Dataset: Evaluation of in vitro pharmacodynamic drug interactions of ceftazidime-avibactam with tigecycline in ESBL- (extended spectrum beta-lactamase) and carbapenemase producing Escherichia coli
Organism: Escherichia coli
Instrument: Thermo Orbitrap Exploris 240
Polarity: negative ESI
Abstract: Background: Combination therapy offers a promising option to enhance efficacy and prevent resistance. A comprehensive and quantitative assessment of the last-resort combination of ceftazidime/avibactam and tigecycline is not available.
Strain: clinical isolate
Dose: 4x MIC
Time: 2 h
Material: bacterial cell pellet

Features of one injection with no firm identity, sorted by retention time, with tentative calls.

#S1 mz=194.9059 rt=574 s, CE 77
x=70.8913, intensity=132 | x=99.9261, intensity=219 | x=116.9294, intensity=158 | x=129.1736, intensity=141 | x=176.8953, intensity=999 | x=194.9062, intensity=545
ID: Likely inorganic or metal-containing ion.

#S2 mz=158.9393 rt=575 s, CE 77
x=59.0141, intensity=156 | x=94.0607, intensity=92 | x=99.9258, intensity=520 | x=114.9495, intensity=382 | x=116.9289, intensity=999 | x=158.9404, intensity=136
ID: Likely inorganic or metal-containing ion.

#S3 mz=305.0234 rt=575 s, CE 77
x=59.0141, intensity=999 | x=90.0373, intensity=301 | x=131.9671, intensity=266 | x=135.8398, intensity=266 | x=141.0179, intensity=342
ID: Reads as salt cluster ion (C8H12O8Na3-). This scan alone may not settle the call.

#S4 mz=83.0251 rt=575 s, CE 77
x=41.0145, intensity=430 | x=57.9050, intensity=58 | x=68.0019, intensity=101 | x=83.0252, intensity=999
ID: Ion C3H3N2O-, likely [M-H]- of C3H4N2O; structure open.
Peak assignments: 83.0252: C3H3N2O- precursor | 68.0019: C2N2O-•
Candidates for C3H4N2O [M-H]-, with the chance of each: 1,3-Dihydroimidazol-2-one, O=c1[nH]cc[nH]1 30% | Cyanoacetamide, N#CCC(N)=O 4% | methyl cyanomethanimidate, COC(=N)C#N 3% | not listed 63%

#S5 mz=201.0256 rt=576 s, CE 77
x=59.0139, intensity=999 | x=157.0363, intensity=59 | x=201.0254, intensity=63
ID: Ranked ion formulas (unconfirmed): C5H13O4S2- 0.28.

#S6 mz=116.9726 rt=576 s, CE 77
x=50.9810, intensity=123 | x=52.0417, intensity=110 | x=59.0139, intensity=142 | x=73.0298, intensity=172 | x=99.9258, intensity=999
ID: Unassigned. The spectrum may be mixed.

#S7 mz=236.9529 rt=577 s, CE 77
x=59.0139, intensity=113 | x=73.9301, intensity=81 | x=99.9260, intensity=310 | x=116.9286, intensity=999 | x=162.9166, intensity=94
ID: Likely metal adduct ion.

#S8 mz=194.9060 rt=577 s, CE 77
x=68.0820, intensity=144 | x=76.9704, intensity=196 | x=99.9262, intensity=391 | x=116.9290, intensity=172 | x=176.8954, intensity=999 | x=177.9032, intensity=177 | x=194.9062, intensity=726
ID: Likely inorganic or metal-containing ion.

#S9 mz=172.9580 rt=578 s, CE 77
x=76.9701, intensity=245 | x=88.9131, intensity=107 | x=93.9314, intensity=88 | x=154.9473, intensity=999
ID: Ion formula probably C2H5O5S2-. This scan alone may not settle the call.
Peak assignments: 154.9473: C2H3O4S2- loss of H2O | 76.9701: CHO2S- loss of CH4O3S

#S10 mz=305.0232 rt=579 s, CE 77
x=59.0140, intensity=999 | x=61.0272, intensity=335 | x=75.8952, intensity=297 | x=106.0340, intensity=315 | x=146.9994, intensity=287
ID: Reads as salt cluster ion (C8H12O8Na3-). This scan alone may not settle the call.

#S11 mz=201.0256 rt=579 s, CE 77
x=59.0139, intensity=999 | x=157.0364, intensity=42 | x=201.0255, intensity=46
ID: Ranked ion formulas (unconfirmed): C5H13O4S2- 0.35.

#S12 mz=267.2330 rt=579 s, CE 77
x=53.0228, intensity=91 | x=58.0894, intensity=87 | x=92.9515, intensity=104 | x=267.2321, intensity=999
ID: Ion formula probably C17H31O2-.

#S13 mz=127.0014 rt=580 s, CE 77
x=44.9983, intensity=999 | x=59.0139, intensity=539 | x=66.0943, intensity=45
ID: Reads as salt cluster ion (C3H4O4Na-). This scan alone may not settle the call.

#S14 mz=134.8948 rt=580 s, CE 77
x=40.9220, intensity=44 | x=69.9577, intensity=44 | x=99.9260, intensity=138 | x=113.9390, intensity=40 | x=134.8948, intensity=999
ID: Likely inorganic or metal-containing ion. The spectrum may be mixed.

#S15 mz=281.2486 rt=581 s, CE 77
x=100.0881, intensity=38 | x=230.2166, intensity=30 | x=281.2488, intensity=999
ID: Ion formula C18H33O2-; adduct and structure open. This scan alone may not settle the call.

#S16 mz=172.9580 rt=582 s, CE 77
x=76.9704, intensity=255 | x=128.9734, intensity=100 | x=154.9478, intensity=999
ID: Ion formula probably C2H5O5S2-.
Peak assignments: 154.9478: C2H3O4S2- loss of H2O | 76.9704: CHO2S- loss of CH4O3S

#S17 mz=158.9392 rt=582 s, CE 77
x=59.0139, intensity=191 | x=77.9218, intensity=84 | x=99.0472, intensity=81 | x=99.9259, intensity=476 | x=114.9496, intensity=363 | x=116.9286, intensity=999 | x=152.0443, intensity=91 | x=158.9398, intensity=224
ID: Likely inorganic or metal-containing ion.

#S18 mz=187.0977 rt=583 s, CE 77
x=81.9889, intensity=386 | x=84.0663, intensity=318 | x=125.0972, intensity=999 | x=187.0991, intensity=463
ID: Ion C9H15O4-, likely [M-H]- of C9H16O4; structure open.
Peak assignments: 187.0991: C9H15O4- precursor | 125.0972: C8H13O- loss of CH2O3
Candidates for C9H16O4 [M-H]-, with the chance of each: Azelaic acid, O=C(O)CCCCCCCC(=O)O 43% | not listed 57%

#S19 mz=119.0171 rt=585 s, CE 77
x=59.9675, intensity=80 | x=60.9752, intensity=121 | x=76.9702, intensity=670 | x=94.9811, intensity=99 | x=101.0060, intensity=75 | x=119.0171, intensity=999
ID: Likely inorganic or metal-containing ion.

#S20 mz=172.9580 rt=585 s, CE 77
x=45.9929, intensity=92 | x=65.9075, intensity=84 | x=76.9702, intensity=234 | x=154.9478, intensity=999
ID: Ion formula probably C2H5O5S2-.
Peak assignments: 154.9478: C2H3O4S2- loss of H2O | 76.9702: CHO2S- loss of CH4O3S

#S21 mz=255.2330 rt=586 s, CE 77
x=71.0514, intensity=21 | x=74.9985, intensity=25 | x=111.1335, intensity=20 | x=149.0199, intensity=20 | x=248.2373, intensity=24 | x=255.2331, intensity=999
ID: Ion formula C16H31O2-; adduct and structure open. May be an in-source fragment.

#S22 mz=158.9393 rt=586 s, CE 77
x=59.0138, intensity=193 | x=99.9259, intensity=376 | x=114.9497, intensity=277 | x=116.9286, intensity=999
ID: Likely inorganic or metal-containing ion.
